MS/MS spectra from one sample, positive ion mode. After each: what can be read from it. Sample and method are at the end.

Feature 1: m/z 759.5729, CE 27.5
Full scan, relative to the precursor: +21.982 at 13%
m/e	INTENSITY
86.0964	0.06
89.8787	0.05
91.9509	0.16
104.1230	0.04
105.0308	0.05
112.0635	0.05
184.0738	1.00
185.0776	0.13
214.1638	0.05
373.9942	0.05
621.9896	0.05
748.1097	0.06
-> [M+H]+ of PC 34:2, C42H80NO8P. What was isolated is the M+1 isotope of that ion. Retention 16.6 min.

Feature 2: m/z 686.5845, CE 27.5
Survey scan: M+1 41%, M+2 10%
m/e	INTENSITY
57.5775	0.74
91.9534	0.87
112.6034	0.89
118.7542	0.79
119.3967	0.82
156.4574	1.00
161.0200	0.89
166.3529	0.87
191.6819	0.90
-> The ion is C42H81KNO3+. This ion alone may not settle the call. Much of the strong signal is not assigned to this ion. Retention 16.6 min.

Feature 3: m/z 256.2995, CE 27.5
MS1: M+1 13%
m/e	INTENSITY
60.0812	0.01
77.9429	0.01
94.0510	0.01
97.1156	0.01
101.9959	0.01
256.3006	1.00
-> The ion is C17H38N+. Retention 16.6 min.

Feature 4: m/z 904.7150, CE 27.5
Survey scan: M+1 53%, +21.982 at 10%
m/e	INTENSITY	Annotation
77.0647	0.03
81.9050	0.03
86.0970	0.04
91.9533	0.12
184.0740	1.00	C5H15NO4P+
336.0320	0.05
-> Likely formula C54H98NO7P ([M+H]+, ion C54H99NO7P+). Retention 16.7 min.

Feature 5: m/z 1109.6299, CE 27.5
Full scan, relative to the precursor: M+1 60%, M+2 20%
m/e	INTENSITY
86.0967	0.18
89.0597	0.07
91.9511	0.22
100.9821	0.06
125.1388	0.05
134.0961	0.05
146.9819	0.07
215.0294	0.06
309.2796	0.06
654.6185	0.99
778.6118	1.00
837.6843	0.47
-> Fragments with one fitting formula: 89.0597 C4H9O2+, 86.0967 C5H12N+. Often a marker: 86.0967 (leucine or isoleucine immonium); isomers are possible. Retention 16.7 min.

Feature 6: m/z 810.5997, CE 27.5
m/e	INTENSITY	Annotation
57.0340	0.09	C3H5O+
57.0704	0.24	C4H9+
71.0858	0.26	C5H11+
75.0444	0.03
85.1014	0.21	C6H13+
86.0967	0.05	C5H12N+
91.9539	0.04
99.1169	0.04
146.9825	0.02
184.0740	1.00	C5H15NO4P+
264.2695	0.05	C18H34N+
330.2811	0.02
669.6196	0.04
-> Likely formula C46H84NO8P ([M+H]+, ion C46H85NO8P+). This scan alone may not settle the call. The spectrum may be mixed. Retention 16.7 min.

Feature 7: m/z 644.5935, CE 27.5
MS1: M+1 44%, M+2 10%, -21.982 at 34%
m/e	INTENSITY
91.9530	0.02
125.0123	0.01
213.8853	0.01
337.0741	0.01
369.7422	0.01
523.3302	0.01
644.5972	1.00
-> Ion formula probably C40H79NNaO3+. This ion alone may not settle the call. Retention 16.7 min.

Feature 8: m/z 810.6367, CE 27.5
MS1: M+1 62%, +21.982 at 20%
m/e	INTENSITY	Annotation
57.0339	0.08	C3H5O+
57.0704	0.21	C4H9+
71.0858	0.23	C5H11+
85.1014	0.19	C6H13+
86.0967	0.05	C5H12N+
91.9507	0.06
184.0739	1.00	C5H15NO4P+
264.2698	0.05	C18H34N+
669.6183	0.06	C45H81O3+
-> Ion formula probably C47H89NO7P+. Class: Glycerophospholipids. Retention 16.7 min.

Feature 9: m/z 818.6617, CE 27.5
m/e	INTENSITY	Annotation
86.0967	0.04	C5H12N+
184.0740	1.00	C5H15NO4P+
185.0775	0.30
186.0783	0.20
187.0816	0.02
-> Likely formula C46H92NO8P ([M+H]+, ion C46H93NO8P+). This scan alone may not settle the call. The spectrum may be mixed. Retention 16.7 min.

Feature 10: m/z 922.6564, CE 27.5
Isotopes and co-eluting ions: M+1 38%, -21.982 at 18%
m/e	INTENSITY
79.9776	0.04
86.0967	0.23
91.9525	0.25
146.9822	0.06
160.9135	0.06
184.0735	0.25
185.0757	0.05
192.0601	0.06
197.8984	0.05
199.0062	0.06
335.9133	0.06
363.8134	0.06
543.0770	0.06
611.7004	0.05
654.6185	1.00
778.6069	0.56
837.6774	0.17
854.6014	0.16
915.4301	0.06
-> Precursor loses C5H8 to 854.6014. Fragments with one fitting formula: 86.0967 C5H12N+. Retention 16.8 min.

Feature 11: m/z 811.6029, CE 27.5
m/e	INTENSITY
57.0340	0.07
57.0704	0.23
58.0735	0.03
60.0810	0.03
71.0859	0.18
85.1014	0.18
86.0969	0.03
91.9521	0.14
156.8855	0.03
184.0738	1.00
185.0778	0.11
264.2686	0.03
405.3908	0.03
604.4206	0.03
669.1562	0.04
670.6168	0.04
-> [M+H]+ of PC 38:4, C46H84NO8P. What was isolated is the M+1 isotope of that ion. The spectrum may be mixed. Retention 16.8 min.

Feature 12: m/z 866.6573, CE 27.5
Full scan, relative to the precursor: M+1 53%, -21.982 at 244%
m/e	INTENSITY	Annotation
86.0967	0.58	C5H12N+
91.9483	0.42
91.9546	0.74
146.9820	0.98	C2H5NaO4P+
166.8729	0.21
184.0740	1.00
268.1835	0.25
309.1663	0.21
335.1965	0.21
474.7573	0.23
587.9088	0.25
683.6006	0.46
-> The ion is C48H94NNaO8P+. This scan alone may not settle the call. Retention 16.8 min.

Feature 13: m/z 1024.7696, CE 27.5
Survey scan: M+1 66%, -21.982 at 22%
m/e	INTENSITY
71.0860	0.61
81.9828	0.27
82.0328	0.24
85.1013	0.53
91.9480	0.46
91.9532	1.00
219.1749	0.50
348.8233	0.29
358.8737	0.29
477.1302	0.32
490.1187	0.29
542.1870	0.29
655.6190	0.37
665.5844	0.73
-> Fragments with one fitting formula: 85.1013 C6H13+, 71.0860 C5H11+. Retention 16.8 min.

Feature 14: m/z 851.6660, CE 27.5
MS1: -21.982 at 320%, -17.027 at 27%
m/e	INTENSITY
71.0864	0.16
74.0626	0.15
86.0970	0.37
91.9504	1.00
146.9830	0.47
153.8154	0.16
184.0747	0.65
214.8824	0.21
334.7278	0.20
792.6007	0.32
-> Ion formula probably C48H94NNaO7P+. Class: Glycerophospholipids. What was isolated is the M+1 isotope of that ion. Retention 16.8 min.

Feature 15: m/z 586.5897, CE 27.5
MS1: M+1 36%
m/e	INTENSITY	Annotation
59.9488	0.03
66.0109	0.03
86.9808	0.04
91.9504	0.12
91.9556	0.04
127.1284	0.03
130.0257	0.03
264.2692	1.00	C18H34N+
548.5648	0.04
-> Likely formula C40H79NO3 ([M+H-2H2O]+, ion C40H76NO+). This scan alone may not settle the call. Retention 16.8 min.

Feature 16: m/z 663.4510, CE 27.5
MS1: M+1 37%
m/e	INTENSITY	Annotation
76.8788	0.09
91.9527	0.51
110.0992	0.10
264.2794	0.10
410.7238	0.10
439.2044	0.33	C26H32O4P+
495.2668	1.00	C30H40O4P+
551.3322	0.58	C34H48O4P+
607.3960	0.23	C38H56O4P+
637.3391	0.11
-> [M+H]+ of C42H63O4P; probably Tris(2,4-di-tert-butylphenyl)phosphate, CC(C)(C)c1ccc(OP(=O)(Oc2ccc(C(C)(C)C)cc2C(C)(C)C)Oc2ccc(C(C)(C)C)cc2C(C)(C)C)c(C(C)(C)C)c1 or a near isomer. Retention 16.8 min.
Ranked candidates for C42H63O4P [M+H]+: Tris(2,4-di-tert-butylphenyl)phosphate, CC(C)(C)c1ccc(OP(=O)(Oc2ccc(C(C)(C)C)cc2C(C)(C)C)Oc2ccc(C(C)(C)C)cc2C(C)(C)C)c(C(C)(C)C)c1 (0.47); tris(3,5-ditert-butylphenyl) phosphate, CC(C)(C)c1cc(OP(=O)(Oc2cc(C(C)(C)C)cc(C(C)(C)C)c2)Oc2cc(C(C)(C)C)cc(C(C)(C)C)c2)cc(C(C)(C)C)c1 (0.04); something else (0.49)

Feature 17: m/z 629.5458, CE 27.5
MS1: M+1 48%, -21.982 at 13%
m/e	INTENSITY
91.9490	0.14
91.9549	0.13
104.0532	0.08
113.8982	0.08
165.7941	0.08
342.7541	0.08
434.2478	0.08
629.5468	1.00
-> Likely inorganic or metal-containing ion. Retention 16.8 min.

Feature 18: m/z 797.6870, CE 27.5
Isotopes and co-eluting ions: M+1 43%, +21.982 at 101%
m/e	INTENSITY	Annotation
69.9454	0.04
76.0845	0.04
86.0966	0.07	C5H12N+
91.9531	0.19
184.0738	1.00	C5H15NO4P+
264.2700	0.05	C18H34N+
559.9185	0.05
628.4131	0.06
-> Ion formula probably C47H94N2O5P+. This ion alone may not settle the call. Retention 16.8 min.

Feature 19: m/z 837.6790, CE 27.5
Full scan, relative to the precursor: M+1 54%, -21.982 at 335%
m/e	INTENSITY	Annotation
86.0967	0.28	C5H12N+
91.9530	0.05
146.9821	0.24	C2H5NaO4P+
614.6265	0.03
654.6182	1.00
778.6116	0.34	C44H86NNaO6P+
837.6877	0.04	C47H95N2NaO6P+ precursor
-> Probably SM 42:1;O2, C47H95N2O6P, as [M+Na]+. Retention 16.9 min.

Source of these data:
Organism: Mus musculus
MS platform: Thermo Q Exactive Orbitrap
This injection: treatment: vehicle; material: blood plasma; medium: high-fat diet; chromatography: Reversed phase; Thermo Acclaim C30 (150 x 2.1mm,3um); diet: HFD; sample source: Plasma
Study: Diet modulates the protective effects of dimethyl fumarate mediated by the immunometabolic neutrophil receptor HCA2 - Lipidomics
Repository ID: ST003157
